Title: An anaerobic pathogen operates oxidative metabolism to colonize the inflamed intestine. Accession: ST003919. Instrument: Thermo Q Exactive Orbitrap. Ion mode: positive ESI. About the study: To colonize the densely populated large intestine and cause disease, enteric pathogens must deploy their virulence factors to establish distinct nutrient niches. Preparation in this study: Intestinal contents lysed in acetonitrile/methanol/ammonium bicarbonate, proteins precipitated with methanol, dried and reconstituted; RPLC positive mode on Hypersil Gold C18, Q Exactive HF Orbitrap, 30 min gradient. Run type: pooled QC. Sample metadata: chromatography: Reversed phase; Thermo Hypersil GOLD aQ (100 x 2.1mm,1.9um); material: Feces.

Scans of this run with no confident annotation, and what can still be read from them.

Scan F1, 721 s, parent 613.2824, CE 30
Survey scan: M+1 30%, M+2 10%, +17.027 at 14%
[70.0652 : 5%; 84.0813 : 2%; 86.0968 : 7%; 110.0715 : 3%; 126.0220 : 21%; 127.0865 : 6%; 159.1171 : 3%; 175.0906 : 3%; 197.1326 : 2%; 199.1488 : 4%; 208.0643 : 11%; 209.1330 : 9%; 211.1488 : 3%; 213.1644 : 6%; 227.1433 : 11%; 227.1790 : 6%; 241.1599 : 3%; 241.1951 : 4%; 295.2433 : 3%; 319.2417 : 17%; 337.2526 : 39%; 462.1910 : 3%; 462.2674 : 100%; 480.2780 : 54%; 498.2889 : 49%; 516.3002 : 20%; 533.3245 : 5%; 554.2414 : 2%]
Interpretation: Composition C26H49N2O10S2+; not identified further.

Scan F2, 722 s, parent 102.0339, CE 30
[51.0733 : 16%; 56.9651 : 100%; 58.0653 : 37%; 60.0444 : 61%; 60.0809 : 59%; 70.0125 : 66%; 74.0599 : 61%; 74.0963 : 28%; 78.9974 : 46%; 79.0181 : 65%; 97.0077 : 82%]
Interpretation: No confident formula. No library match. The spectrum may be mixed.

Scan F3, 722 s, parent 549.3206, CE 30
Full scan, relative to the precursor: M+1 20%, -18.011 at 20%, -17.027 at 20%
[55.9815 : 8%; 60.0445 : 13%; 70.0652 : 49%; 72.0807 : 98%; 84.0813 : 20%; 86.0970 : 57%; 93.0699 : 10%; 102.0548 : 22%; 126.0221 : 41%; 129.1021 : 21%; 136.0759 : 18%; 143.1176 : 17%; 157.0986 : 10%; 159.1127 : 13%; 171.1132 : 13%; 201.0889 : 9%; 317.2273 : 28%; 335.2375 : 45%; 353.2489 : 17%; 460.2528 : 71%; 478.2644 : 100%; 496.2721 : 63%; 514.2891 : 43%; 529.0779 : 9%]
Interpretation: Tentative composition C26H49N2O8S+. This ion alone may not settle the call. (p = 0.53).
Peaks: 60.0445 = C2H6NO+; 70.0652 = C4H8N+; 72.0807 = C4H10N+; 84.0813 = C5H10N+; 86.0970 = C5H12N+; 93.0699 = C7H9+; 102.0548 = C4H8NO2+; 126.0221 = C2H8NO3S+; 129.1021 = C6H13N2O+; 136.0759 = C8H10NO+; 143.1176 = C7H15N2O+; 159.1127 = C7H15N2O2+; 171.1132 = C8H15N2O2+; 353.2489 = C24H33O2+; 460.2528 = C26H38NO4S+; 496.2721 = C26H42NO6S+

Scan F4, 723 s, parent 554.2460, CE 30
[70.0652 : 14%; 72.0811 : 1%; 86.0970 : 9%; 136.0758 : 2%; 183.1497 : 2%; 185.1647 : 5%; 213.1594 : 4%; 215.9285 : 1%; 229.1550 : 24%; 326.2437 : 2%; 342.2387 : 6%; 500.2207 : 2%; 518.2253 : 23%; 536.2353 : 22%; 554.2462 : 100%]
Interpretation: Losses from the precursor: H2O to 536.2353, 2 H2O to 518.2253. Low-mass fragments fit 136.0758 C8H10NO+, 86.0970 C5H12N+, 72.0811 C4H10N+, 70.0652 C4H8N+. Possible markers: 86.0970 (leucine or isoleucine immonium), 70.0652 (proline immonium). No confident formula. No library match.

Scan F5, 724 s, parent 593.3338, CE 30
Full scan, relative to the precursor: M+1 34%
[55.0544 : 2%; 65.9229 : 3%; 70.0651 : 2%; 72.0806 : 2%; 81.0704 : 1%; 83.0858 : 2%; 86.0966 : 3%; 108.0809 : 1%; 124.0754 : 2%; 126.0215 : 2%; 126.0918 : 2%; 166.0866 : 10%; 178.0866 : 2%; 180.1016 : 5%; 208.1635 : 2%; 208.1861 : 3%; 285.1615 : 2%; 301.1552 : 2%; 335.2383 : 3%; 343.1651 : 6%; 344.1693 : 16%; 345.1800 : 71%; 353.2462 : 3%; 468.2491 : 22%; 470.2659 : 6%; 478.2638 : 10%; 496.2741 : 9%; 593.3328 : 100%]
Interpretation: [M+H]+ of C33H44N4O6; best candidate, uncertain: Urobilinogen, CCC1=C(C)C(Cc2[nH]c(Cc3[nH]c(CC4NC(=O)C(C)=C4CC)c(C)c3CCC(=O)O)c(CCC(=O)O)c2C)NC1=O. Likely class: Tetrapyrroles and derivatives. (p = 0.51).
Peaks: 86.0966 = C5H12N+; 166.0866 = C9H12NO2+; 180.1016 = C10H14NO2+; 343.1651 = C19H23N2O4+; 344.1693 = C14H24N4O6+•; 345.1800 = C19H25N2O4+; 468.2491 = C26H34N3O5+; 470.2659 = C26H36N3O5+; 593.3328 = precursor
Structure candidates for C33H44N4O6 [M+H]+, most likely first: Urobilinogen, CCC1=C(C)C(Cc2[nH]c(Cc3[nH]c(CC4NC(=O)C(C)=C4CC)c(C)c3CCC(=O)O)c(CCC(=O)O)c2C)NC1=O (0.51); not listed (0.49)

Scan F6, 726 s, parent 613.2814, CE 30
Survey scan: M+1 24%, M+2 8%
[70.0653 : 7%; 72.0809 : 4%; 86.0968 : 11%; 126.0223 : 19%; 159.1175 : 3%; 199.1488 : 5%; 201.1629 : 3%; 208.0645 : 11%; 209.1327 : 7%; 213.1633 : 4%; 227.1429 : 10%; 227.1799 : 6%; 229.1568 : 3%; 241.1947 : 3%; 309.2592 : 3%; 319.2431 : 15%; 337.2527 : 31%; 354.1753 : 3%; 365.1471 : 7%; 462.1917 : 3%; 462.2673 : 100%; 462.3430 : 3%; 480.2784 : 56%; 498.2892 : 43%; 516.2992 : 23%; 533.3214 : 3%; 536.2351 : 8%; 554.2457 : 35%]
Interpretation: Composition C26H49N2O10S2+; not identified further.

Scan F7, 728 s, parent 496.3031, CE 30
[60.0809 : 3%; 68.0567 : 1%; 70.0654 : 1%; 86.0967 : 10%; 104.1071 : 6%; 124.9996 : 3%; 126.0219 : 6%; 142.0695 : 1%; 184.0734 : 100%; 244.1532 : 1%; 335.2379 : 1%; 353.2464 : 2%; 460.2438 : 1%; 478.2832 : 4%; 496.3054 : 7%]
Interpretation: Low-mass fragments fit 104.1071 C5H14NO+, 86.0967 C5H12N+. No confident formula. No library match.

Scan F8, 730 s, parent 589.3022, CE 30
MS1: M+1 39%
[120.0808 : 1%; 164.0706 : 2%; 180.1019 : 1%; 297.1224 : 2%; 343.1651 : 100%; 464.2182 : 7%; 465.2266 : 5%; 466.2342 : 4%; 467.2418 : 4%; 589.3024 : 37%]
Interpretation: [M+H]+ of C33H40N4O6; best candidate, uncertain: C=CC1=C(C)C(CC2=NC(=Cc3[nH]c(CC4NC(=O)C(C)=C4CC)c(C)c3CCC(=O)O)C(CCC(=O)O)=C2C)NC1=O. Likely class: Tetrapyrroles and derivatives. (p = 0.61).
Peaks: 343.1651 = C19H23N2O4+; 464.2182 = C26H30N3O5+; 465.2266 = C28H33O6+; 589.3024 = precursor
Structure candidates for C33H40N4O6 [M+H]+, most likely first: C=CC1=C(C)C(CC2=NC(=Cc3[nH]c(CC4NC(=O)C(C)=C4CC)c(C)c3CCC(=O)O)C(CCC(=O)O)=C2C)NC1=O (0.61); not listed (0.39)
